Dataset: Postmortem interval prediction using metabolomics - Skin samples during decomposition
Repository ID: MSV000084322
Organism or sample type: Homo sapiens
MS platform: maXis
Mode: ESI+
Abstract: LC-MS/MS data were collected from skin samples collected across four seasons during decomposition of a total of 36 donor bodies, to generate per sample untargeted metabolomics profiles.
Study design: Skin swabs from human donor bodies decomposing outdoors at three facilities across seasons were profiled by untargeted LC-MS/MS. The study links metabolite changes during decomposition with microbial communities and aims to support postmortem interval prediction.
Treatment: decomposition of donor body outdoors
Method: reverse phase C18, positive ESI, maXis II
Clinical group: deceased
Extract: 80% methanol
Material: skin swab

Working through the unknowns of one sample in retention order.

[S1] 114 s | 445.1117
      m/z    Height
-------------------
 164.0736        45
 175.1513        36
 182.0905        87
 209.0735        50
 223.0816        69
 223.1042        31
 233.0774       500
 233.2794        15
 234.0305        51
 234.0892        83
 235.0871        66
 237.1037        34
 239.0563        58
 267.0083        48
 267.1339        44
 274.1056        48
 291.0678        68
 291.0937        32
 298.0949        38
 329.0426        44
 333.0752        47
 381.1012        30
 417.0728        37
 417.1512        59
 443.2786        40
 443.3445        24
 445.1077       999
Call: Ion C20H22NaO10+, likely [M+Na]+ of C20H22O10; structure open. Another ion of the same compound would help confirm this. Confidence 0.75.
Peak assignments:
223.0816: C8H15O7+
233.0774: C11H14NaO4+
239.0563: C11H11O6+
267.0083: C9H8NaO8+
267.1339: C16H20NaO2+
445.1077: C20H22NaO10+ (precursor)

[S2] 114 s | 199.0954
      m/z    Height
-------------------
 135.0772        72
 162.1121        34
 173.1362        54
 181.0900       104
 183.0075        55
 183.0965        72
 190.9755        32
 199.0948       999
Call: Tentative composition C10H15O4+. This scan alone may not settle the call.

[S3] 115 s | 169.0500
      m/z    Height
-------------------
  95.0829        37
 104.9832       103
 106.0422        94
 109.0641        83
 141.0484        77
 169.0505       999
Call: Tentative composition C8H9O4+. This scan alone may not settle the call.

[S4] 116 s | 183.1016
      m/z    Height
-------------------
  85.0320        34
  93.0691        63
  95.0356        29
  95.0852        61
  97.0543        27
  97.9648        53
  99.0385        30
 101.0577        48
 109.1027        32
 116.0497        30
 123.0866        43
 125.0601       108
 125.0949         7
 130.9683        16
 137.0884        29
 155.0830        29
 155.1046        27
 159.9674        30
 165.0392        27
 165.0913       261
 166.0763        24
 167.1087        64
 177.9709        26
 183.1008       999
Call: Ion C10H15O3+, likely [M+H]+ of C10H14O3; structure open. Confidence 0.72.
Possible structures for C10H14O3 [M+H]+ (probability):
2-acetyl-2,3,5-trimethyl-3H-pyran-4-one, CC(=O)C1(C)OC=C(C)C(=O)C1C: 17%
2-(2-oxopropyl)-3-propan-2-yl-2H-furan-5-one, CC(=O)CC1OC(=O)C=C1C(C)C: 4%
none of these: 79%
Peak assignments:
93.0691: C7H9+ (C3H6O3 lost)
95.0852: C7H11+ (C3H4O3 lost)
109.1027: C8H13+ (C2H2O3 lost)
125.0601: C7H9O2+ (C3H6O lost)
165.0913: C10H13O2+ (H2O lost)
183.1008: C10H15O3+ (precursor)

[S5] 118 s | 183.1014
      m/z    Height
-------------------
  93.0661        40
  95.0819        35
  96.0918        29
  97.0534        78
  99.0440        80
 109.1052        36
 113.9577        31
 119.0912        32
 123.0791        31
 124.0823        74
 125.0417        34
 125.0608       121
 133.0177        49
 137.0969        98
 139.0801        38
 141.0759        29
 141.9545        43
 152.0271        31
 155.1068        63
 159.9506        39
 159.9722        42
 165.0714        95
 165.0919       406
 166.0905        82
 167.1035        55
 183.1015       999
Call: Ion C10H15O3+, likely [M+H]+ of C10H14O3; structure open. This scan alone may not settle the call. Confidence 0.75.
Peak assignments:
99.0440: C5H7O2+ (C5H8O lost)
123.0791: C8H11O+ (C2H4O2 lost)
125.0608: C7H9O2+ (C3H6O lost)
137.0969: C9H13O+ (CH2O2 lost)
155.1068: C9H15O2+ (CO lost)
165.0919: C10H13O2+ (H2O lost)
183.1015: C10H15O3+ (precursor)

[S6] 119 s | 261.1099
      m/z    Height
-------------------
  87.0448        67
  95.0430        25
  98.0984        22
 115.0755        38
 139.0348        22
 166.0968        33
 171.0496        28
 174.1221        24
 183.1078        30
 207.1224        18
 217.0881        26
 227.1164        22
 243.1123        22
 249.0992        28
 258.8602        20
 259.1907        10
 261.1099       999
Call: Low-mass fragments fit 174.1221 C7H16N3O2+, 87.0448 C4H7O2+.

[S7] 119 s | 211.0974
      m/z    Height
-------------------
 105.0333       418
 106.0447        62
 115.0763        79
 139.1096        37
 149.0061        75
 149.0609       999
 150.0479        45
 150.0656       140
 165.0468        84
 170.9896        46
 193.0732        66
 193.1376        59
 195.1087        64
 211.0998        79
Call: Likely 2-(2-Hydroxyethoxy)ethyl benzoate, O=C(OCCOCCO)c1ccccc1 (C11H14O4, [M+H]+). This scan alone may not settle the call. Confidence 0.77.
Possible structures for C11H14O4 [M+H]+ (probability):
2-(2-Hydroxyethoxy)ethyl benzoate, O=C(OCCOCCO)c1ccccc1: 77%
none of these: 23%
Peak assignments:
105.0333: C7H5O+ benzoyl
115.0763: C6H11O2+ (C5H4O2 lost)
149.0609: C9H9O2+ (C2H6O2 lost)

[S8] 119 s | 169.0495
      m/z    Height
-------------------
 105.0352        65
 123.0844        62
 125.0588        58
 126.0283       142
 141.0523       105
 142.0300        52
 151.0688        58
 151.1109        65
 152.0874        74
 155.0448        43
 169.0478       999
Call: The ion is C8H9O4+. This scan alone may not settle the call.

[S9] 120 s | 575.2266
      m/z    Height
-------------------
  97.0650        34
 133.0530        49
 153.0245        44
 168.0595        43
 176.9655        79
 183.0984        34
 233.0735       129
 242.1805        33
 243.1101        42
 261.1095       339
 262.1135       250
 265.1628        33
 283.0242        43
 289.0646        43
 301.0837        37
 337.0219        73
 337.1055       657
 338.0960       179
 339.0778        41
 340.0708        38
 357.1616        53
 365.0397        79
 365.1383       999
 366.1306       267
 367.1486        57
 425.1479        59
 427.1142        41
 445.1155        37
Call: Ion C31H36NaO9+, likely [M+Na]+ of C31H36O9; structure open. This scan alone may not settle the call. Confidence 0.74.
Peak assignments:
243.1101: C8H19O8+
357.1616: C28H21+
367.1486: C20H24NaO5+
427.1142: C24H20NaO6+

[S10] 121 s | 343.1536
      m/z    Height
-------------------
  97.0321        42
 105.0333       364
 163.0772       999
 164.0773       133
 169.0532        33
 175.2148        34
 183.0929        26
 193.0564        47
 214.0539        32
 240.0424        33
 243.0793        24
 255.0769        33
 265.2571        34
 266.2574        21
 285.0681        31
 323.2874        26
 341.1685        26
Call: Likely Di(propylene glycol) dibenzoate, CC(COCC(C)OC(=O)c1ccccc1)OC(=O)c1ccccc1 or a close isomer (C20H22O5, [M+H]+). This scan alone may not settle the call. Confidence 0.70.
Possible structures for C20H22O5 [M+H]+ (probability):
Di(propylene glycol) dibenzoate, CC(COCC(C)OC(=O)c1ccccc1)OC(=O)c1ccccc1: 35%
2-(2-benzoyloxypropoxy)propyl benzoate, CC(COC(=O)c1ccccc1)OCC(C)OC(=O)c1ccccc1: 3%
none of these: 62%
Peak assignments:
105.0333: C7H5O+
163.0772: C10H11O2+

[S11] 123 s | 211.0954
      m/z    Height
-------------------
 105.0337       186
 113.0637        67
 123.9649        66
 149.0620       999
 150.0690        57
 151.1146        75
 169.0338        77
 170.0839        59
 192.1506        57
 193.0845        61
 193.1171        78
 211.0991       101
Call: The ion is C11H15O4+. This scan alone may not settle the call. Much of the strong signal is not assigned to this ion.

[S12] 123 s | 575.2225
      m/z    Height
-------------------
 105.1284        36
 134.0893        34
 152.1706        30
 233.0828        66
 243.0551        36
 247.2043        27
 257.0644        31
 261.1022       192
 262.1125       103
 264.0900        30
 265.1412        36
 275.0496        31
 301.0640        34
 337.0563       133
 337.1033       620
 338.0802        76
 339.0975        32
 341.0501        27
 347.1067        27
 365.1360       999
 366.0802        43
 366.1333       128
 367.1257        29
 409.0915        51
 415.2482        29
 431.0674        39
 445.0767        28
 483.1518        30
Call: Ion C31H36NaO9+, likely [M+Na]+ of C31H36O9; structure open. This scan alone may not settle the call. Confidence 0.74.
Peak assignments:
233.0828: C13H13O4+
337.1033: C18H18NaO5+

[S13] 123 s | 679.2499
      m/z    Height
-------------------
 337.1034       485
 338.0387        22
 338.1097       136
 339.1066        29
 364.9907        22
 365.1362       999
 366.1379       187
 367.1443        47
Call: Tentative composition C35H35N8O5S+. This scan alone may not settle the call. Confidence 0.64.
Possible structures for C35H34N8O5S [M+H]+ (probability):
[C-]#[N+]C(=Cc1cc2c(s1)-c1ccc(N(C)CCOC(=O)NCc3ccc(COc4nc(N)nc5nc[nH]c45)cc3)cc1C2(C)C)C(=O)OC: 21%
COC(=O)C(C#N)=Cc1cc2c(s1)-c1ccc(N(C)CCOC(=O)NCc3ccc(COc4nc(N)nc5nc[nH]c45)cc3)cc1C2(C)C: 6%
none of these: 73%

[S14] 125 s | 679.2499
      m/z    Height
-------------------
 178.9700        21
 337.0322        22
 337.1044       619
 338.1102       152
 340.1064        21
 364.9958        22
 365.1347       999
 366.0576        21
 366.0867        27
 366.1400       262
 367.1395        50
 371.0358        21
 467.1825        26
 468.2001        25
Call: Tentative composition C35H35N8O5S+. This scan alone may not settle the call. Confidence 0.54.
Possible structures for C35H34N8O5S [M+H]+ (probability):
[C-]#[N+]C(=Cc1cc2c(s1)-c1ccc(N(C)CCOC(=O)NCc3ccc(COc4nc(N)nc5nc[nH]c45)cc3)cc1C2(C)C)C(=O)OC: 17%
COC(=O)C(C#N)=Cc1cc2c(s1)-c1ccc(N(C)CCOC(=O)NCc3ccc(COc4nc(N)nc5nc[nH]c45)cc3)cc1C2(C)C: 5%
none of these: 78%

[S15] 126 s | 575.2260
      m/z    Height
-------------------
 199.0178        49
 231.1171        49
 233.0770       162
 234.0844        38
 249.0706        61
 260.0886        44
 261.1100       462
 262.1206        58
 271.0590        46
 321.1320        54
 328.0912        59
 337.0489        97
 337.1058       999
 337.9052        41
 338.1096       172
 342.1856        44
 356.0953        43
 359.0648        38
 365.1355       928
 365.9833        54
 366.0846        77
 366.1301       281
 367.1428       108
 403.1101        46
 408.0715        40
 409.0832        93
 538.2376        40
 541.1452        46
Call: Ion C31H36NaO9+, likely [M+Na]+ of C31H36O9; structure open. This scan alone may not settle the call. Confidence 0.73.
Peak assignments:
233.0770: C11H14NaO4+
367.1428: C18H23O8+

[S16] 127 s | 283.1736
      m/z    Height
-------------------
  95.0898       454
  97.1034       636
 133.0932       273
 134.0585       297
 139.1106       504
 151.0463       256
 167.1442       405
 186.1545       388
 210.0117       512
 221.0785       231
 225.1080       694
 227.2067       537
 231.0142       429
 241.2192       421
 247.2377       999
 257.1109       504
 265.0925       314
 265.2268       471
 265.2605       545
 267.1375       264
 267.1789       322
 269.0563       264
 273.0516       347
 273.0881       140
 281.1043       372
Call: The ion is C12H27O7+. This scan alone may not settle the call.

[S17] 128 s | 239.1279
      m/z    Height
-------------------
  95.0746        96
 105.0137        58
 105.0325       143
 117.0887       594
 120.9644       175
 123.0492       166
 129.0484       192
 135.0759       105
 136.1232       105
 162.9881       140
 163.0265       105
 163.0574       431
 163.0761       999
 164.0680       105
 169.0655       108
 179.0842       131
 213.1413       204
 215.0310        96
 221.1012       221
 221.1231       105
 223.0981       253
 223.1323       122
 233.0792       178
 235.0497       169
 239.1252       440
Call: The ion is C13H19O4+. This scan alone may not settle the call.

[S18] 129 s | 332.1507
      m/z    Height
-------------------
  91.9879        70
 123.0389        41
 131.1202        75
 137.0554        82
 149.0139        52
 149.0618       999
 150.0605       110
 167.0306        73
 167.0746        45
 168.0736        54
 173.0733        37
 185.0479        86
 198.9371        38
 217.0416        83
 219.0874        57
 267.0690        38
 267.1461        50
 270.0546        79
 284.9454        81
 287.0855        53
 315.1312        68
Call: Tentative composition C18H22NO5+. Much of the strong signal is not assigned to this ion.

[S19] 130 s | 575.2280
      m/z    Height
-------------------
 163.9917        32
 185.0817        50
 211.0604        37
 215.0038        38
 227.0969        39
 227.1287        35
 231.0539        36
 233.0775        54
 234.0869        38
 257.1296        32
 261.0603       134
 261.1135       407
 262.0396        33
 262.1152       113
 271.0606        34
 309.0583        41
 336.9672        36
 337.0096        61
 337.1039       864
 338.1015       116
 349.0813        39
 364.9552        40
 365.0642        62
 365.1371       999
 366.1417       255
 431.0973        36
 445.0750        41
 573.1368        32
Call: Ion C31H36NaO9+, likely [M+Na]+ of C31H36O9; structure open. Confidence 0.76.
Peak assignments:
185.0817: C9H13O4+
233.0775: C11H14NaO4+
261.1135: C15H17O4+
